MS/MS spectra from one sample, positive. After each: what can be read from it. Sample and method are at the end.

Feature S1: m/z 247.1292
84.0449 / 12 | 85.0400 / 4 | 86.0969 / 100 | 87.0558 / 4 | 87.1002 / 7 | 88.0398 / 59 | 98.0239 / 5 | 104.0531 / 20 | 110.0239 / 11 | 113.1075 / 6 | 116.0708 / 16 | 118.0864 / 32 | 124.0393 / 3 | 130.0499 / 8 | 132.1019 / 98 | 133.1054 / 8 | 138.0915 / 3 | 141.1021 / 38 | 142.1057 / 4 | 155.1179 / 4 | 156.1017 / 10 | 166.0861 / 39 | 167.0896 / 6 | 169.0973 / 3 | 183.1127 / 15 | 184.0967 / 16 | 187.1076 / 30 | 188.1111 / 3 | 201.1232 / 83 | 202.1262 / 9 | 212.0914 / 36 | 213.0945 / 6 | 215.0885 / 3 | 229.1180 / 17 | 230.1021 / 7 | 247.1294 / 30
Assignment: C10H19N2O5+; most likely C10H18N2O5 as [M+H]+. No structure assigned. Class: Carboxylic acids and derivatives. Elutes at 0.7 min.
Assigned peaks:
  84.0449 = C4H6NO+
  86.0969 = C5H12N+
  87.0558 = C3H7N2O+
  88.0398 = C3H6NO2+
  98.0239 = C4H4NO2+
  110.0239 = C5H4NO2+
  113.1075 = C6H13N2+
  116.0708 = C5H10NO2+
  118.0864 = C5H12NO2+
  130.0499 = C5H8NO3+
  132.1019 = C6H14NO2+
  141.1021 = C7H13N2O+
  155.1179 = C8H15N2O+
  156.1017 = C8H14NO2+
  166.0861 = C9H12NO2+
  183.1127 = C9H15N2O2+
  184.0967 = C9H14NO3+
  187.1076 = C8H15N2O3+
  201.1232 = C9H17N2O3+
  212.0914 = C10H14NO4+
  229.1180 = C10H17N2O4+
  230.1021 = C10H16NO5+
  247.1294 = C10H19N2O5+ (precursor)
Ranked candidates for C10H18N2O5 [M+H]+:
  aspartylleucine, CC(C)CC(NC(=O)C(N)CC(=O)O)C(=O)O 30%
  Asp-Ile, CCC(C)C(NC(=O)C(N)CC(=O)O)C(=O)O 23%
  not listed 47%

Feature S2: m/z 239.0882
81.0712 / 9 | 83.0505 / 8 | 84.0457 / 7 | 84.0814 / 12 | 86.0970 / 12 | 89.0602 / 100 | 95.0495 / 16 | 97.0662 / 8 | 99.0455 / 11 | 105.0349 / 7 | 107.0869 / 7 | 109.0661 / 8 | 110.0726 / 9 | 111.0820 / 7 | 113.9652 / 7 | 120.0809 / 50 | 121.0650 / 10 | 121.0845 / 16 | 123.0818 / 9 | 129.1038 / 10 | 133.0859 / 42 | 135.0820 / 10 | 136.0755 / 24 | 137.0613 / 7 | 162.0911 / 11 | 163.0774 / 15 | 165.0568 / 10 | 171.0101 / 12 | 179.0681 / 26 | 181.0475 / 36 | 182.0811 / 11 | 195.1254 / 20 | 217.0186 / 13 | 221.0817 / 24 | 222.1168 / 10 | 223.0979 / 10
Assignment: Precursor loses C2H4O2 to 179.0681. By mass alone: 95.0495 C6H7O+, 89.0602 C4H9O2+. Often a marker: 89.0602 (polyethylene glycol unit); isomers are possible. Elutes at 0.7 min.

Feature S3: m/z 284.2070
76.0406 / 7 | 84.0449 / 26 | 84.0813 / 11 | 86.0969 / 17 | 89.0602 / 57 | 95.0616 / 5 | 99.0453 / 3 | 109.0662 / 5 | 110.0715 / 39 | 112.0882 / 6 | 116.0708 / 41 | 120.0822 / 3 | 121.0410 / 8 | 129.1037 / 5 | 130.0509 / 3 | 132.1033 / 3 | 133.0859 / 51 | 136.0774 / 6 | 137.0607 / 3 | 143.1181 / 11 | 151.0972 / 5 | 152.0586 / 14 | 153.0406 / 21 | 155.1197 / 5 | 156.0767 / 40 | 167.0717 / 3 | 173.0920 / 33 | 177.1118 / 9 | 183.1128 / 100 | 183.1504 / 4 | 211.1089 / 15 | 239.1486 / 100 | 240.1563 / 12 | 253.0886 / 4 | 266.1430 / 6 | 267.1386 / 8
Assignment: Composition C12H30NO6+; not identified further. This scan alone may not settle the call. Elutes at 0.7 min.
Assigned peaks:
  89.0602 = C4H9O2+
  133.0859 = C6H13O3+
  151.0972 = C6H15O4+
  239.1486 = C10H23O6+

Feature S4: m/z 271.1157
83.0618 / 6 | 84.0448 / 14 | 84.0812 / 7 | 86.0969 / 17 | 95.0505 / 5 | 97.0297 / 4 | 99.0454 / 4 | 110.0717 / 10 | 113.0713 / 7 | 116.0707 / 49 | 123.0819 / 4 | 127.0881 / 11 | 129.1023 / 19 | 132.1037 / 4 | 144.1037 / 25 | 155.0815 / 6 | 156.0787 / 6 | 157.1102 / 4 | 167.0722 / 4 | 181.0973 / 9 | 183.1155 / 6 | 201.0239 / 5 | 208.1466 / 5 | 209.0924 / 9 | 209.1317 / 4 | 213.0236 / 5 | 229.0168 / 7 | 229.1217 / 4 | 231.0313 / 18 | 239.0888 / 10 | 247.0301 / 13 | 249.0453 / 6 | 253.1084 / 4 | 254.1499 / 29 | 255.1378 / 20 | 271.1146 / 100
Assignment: Precursor loses CH4O to 239.0888. By mass alone: 116.0707 C5H10NO2+, 113.0713 C5H9N2O+, 86.0969 C5H12N+, 84.0812 C5H10N+, 84.0448 C4H6NO+. Often a marker: 86.0969 (leucine or isoleucine immonium), 84.0448 (glutamate or glutamine fragment); isomers are possible. Elutes at 0.7 min.

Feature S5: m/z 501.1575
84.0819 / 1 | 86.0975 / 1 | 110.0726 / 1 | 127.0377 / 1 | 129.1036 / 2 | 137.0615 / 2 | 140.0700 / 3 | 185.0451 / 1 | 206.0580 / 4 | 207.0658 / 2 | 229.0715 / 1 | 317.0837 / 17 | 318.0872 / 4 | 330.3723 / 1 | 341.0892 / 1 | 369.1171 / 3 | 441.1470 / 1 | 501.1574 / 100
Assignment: Precursor loses C5H8O4 to 369.1171. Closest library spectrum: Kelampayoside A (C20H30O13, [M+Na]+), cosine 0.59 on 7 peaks; too weak to name it. Elutes at 0.7 min.

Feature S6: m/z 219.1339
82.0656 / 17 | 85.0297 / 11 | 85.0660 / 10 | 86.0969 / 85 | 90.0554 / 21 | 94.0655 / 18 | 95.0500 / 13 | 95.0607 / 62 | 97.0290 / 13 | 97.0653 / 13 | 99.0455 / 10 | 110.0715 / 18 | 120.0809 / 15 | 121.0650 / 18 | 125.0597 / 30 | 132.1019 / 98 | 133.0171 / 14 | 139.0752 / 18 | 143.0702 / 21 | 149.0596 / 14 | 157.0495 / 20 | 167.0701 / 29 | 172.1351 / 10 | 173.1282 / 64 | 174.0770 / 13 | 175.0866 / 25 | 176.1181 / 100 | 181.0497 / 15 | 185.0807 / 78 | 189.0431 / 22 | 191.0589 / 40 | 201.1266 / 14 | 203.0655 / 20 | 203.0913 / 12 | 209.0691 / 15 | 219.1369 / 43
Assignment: Tentative composition C9H19N2O4+. Elutes at 0.8 min.
Assigned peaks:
  82.0656 = C5H8N+
  86.0969 = C5H12N+
  90.0554 = C3H8NO2+
  94.0655 = C6H8N+
  95.0500 = C6H7O+
  95.0607 = C5H7N2+
  97.0290 = C5H5O2+
  120.0809 = C8H10N+
  121.0650 = C8H9O+
  125.0597 = C7H9O2+
  132.1019 = C6H14NO2+
  139.0752 = C8H11O2+
  143.0702 = C7H11O3+
  173.1282 = C8H17N2O2+
  174.0770 = C7H12NO4+

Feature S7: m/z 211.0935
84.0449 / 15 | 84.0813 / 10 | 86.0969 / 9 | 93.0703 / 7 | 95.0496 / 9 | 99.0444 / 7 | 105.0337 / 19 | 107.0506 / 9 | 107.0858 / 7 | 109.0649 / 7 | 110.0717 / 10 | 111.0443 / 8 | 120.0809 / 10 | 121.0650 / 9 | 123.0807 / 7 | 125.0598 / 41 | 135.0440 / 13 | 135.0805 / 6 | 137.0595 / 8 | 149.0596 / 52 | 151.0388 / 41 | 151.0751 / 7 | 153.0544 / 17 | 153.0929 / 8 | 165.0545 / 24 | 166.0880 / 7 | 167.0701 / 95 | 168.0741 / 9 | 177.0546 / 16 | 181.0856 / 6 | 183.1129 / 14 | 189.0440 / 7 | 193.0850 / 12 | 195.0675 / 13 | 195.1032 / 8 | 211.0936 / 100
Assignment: By mass alone: 99.0444 C5H7O2+. Elutes at 0.8 min.

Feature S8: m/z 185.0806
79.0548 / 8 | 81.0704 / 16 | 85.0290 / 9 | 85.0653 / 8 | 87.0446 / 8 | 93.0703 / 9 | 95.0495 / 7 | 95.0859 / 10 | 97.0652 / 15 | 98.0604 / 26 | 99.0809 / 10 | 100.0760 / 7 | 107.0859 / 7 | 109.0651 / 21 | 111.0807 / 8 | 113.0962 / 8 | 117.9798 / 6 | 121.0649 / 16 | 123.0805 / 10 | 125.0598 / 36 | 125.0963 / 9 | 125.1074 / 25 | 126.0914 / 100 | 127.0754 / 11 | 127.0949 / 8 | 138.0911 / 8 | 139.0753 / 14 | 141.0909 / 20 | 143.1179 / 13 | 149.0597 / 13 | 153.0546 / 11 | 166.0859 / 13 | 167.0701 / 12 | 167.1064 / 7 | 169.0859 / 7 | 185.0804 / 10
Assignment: Composition C9H13O4+; not identified further. Elutes at 0.8 min.
Assigned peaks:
  79.0548 = C6H7+
  81.0704 = C6H9+
  85.0290 = C4H5O2+
  85.0653 = C5H9O+
  87.0446 = C4H7O2+
  93.0703 = C7H9+
  95.0495 = C6H7O+
  95.0859 = C7H11+
  97.0652 = C6H9O+
  99.0809 = C6H11O+
  107.0859 = C8H11+
  109.0651 = C7H9O+
  111.0807 = C7H11O+
  113.0962 = C7H13O+
  121.0649 = C8H9O+
  125.0598 = C7H9O2+
  127.0754 = C7H11O2+
  139.0753 = C8H11O2+
  141.0909 = C8H13O2+
  149.0597 = C9H9O2+
  153.0546 = C8H9O3+
  167.0701 = C9H11O3+
  185.0804 = C9H13O4+ (precursor)

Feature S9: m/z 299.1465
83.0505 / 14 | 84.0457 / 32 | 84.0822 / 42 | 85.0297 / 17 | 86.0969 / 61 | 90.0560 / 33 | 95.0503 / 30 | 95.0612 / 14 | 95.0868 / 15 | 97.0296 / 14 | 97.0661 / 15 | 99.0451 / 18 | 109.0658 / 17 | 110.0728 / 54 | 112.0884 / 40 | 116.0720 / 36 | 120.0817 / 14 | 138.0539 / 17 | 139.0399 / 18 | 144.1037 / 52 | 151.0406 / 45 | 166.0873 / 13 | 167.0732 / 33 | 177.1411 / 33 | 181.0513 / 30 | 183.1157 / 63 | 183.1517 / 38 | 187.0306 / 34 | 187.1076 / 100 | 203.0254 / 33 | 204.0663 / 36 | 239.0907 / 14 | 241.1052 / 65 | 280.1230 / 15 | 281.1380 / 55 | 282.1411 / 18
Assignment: By mass alone: 95.0612 C5H7N2+, 86.0969 C5H12N+. Often a marker: 86.0969 (leucine or isoleucine immonium); isomers are possible. Elutes at 0.8 min.

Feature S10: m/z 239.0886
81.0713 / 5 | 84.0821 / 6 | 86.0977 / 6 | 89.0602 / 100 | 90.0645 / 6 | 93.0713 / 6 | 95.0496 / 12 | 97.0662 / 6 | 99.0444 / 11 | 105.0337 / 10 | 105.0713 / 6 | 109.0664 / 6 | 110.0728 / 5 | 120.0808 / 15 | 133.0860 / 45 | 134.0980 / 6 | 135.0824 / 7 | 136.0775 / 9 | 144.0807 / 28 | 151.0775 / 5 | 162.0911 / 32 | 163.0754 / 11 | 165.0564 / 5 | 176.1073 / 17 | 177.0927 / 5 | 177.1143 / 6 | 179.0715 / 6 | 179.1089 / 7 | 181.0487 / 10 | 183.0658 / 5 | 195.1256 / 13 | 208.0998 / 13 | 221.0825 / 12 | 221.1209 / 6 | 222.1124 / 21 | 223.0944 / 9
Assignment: By mass alone: 144.0807 C10H10N+, 120.0808 C8H10N+, 99.0444 C5H7O2+, 95.0496 C6H7O+, 89.0602 C4H9O2+. Often a marker: 120.0808 (phenylalanine immonium), 89.0602 (polyethylene glycol unit); isomers are possible. Elutes at 0.8 min.

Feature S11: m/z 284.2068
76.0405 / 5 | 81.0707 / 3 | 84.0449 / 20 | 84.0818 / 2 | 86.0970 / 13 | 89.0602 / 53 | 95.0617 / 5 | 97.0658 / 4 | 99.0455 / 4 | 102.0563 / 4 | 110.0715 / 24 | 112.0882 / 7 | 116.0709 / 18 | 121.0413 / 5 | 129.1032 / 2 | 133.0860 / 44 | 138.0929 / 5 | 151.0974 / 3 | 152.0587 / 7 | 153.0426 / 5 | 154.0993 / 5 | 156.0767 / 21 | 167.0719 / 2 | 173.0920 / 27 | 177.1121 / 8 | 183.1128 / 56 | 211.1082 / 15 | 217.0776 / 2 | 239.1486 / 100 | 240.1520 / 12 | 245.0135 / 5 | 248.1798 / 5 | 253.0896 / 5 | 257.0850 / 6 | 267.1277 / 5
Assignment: Composition C12H30NO6+; not identified further. Class: Organooxygen compounds. This scan alone may not settle the call. Elutes at 0.8 min.
Assigned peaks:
  89.0602 = C4H9O2+
  133.0860 = C6H13O3+
  239.1486 = C10H23O6+

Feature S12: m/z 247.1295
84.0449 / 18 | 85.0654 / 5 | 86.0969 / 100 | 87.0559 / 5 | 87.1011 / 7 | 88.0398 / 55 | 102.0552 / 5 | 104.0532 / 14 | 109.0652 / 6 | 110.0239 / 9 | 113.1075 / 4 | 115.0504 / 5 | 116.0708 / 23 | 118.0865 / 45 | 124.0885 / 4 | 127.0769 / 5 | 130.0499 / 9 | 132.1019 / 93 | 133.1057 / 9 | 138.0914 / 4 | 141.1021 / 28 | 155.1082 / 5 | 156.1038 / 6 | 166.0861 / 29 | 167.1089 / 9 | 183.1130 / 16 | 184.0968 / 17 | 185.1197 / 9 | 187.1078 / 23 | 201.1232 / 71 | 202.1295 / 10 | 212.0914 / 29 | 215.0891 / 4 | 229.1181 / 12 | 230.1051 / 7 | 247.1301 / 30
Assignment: C10H19N2O5+; most likely C10H18N2O5 as [M+H]+. No structure assigned. Class: Carboxylic acids and derivatives. Elutes at 0.8 min.
Assigned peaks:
  84.0449 = C4H6NO+
  85.0654 = C5H9O+
  86.0969 = C5H12N+
  87.0559 = C3H7N2O+
  88.0398 = C3H6NO2+
  102.0552 = C4H8NO2+
  109.0652 = C7H9O+
  110.0239 = C5H4NO2+
  113.1075 = C6H13N2+
  115.0504 = C4H7N2O2+
  116.0708 = C5H10NO2+
  118.0865 = C5H12NO2+
  130.0499 = C5H8NO3+
  132.1019 = C6H14NO2+
  138.0914 = C8H12NO+
  141.1021 = C7H13N2O+
  166.0861 = C9H12NO2+
  183.1130 = C9H15N2O2+
  184.0968 = C9H14NO3+
  187.1078 = C8H15N2O3+
  201.1232 = C9H17N2O3+
  212.0914 = C10H14NO4+
  229.1181 = C10H17N2O4+
  247.1301 = C10H19N2O5+ (precursor)
Ranked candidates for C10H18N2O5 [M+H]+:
  aspartylleucine, CC(C)CC(NC(=O)C(N)CC(=O)O)C(=O)O 30%
  Asp-Ile, CCC(C)C(NC(=O)C(N)CC(=O)O)C(=O)O 23%
  not listed 47%

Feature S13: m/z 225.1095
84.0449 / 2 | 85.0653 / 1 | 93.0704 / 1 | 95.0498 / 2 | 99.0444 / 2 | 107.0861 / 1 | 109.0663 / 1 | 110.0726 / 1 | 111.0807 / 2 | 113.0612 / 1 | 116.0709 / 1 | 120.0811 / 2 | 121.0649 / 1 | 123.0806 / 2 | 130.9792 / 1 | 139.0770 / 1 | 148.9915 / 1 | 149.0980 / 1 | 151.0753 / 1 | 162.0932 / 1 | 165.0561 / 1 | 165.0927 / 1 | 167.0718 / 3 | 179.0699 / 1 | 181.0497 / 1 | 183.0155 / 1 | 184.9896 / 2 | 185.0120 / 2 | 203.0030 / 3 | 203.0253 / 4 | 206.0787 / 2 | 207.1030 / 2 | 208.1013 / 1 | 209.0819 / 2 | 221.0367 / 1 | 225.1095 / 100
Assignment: By mass alone: 120.0811 C8H10N+, 116.0709 C5H10NO2+, 111.0807 C7H11O+, 99.0444 C5H7O2+, 85.0653 C5H9O+. Often a marker: 120.0811 (phenylalanine immonium); isomers are possible. Elutes at 0.8 min.

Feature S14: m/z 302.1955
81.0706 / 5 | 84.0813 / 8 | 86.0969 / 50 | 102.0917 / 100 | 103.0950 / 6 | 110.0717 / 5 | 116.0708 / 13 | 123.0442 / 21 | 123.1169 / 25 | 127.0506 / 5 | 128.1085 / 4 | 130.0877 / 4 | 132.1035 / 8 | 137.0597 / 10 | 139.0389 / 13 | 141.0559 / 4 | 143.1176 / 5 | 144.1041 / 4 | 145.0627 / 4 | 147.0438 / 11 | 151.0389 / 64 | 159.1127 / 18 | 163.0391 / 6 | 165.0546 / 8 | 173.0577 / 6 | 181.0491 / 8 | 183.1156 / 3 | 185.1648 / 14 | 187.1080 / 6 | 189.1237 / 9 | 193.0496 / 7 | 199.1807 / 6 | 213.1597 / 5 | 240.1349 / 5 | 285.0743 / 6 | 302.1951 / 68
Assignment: Tentatively CC1(C)CC(OC(=O)CCC(=O)O)CC(C)(C)N1CCO (C15H27NO5, [M+H]+). Elutes at 0.8 min.
Assigned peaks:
  81.0706 = C6H9+
  84.0813 = C5H10N+
  86.0969 = C5H12N+
  102.0917 = C5H12NO+
  116.0708 = C5H10NO2+
  123.0442 = C7H7O2+
  123.1169 = C9H15+
  137.0597 = C8H9O2+
  139.0389 = C7H7O3+
  147.0438 = C9H7O2+
  151.0389 = C8H7O3+
  163.0391 = C9H7O3+
  165.0546 = C9H9O3+
  302.1951 = C15H28NO5+ (precursor)
Ranked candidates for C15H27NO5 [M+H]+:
  CC1(C)CC(OC(=O)CCC(=O)O)CC(C)(C)N1CCO 67%
  not listed 33%

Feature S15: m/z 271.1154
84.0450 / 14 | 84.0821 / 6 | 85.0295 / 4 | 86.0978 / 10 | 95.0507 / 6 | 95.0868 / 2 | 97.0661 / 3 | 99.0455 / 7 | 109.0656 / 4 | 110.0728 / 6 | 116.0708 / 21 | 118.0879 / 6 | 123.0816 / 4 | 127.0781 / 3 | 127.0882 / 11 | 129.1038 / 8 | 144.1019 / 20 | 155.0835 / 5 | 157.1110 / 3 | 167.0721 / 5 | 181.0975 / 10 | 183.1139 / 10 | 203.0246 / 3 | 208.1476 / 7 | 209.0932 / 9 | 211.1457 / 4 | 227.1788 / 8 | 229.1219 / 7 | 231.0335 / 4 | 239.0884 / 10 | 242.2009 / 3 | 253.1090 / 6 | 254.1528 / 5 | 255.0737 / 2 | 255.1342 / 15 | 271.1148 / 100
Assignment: Precursor loses CH4O to 239.0884. By mass alone: 116.0708 C5H10NO2+, 109.0656 C7H9O+, 84.0450 C4H6NO+. Often a marker: 84.0450 (glutamate or glutamine fragment); isomers are possible. Elutes at 0.8 min.

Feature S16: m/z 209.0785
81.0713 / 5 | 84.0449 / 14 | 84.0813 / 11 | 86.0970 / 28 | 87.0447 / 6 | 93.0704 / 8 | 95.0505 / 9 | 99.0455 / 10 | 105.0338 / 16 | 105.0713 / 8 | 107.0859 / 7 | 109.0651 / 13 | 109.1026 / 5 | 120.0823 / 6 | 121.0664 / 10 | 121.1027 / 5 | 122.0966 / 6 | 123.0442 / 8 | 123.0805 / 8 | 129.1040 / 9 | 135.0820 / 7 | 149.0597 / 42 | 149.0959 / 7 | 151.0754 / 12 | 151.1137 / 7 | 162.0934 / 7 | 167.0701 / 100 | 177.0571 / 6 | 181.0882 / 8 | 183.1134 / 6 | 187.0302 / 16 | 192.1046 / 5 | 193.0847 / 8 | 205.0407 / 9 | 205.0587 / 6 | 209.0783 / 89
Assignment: By mass alone: 109.0651 C7H9O+, 107.0859 C8H11+, 93.0704 C7H9+, 87.0447 C4H7O2+, 84.0449 C4H6NO+. Elutes at 0.8 min.

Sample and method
Listed for the study as a whole: Homo sapiens, environmental samples
MS platform: Orbitrap (Q-Exactive)
Study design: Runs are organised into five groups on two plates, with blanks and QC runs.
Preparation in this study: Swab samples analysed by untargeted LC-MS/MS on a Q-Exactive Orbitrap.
Run details: material: swab
MassIVE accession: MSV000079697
